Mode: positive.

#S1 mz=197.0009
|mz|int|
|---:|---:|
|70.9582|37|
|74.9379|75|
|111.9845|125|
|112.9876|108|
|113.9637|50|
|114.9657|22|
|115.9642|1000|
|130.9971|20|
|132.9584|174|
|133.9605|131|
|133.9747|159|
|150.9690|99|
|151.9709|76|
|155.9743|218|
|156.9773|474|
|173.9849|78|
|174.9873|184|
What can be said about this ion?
Reads as inorganic or metal-containing ion. tR 14.8 min.

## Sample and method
Sample origin: Bacteroides cellulosilyticus
Acquired on: Q Exactive
Sample metadata: extract: methanol-water 1:1; method: reverse phase C18, positive mode, Q Exactive; medium: PBS 1x enriched with chemical compounds; material: bacterial culture; time: 72 h; setting: anaerobic
Dataset: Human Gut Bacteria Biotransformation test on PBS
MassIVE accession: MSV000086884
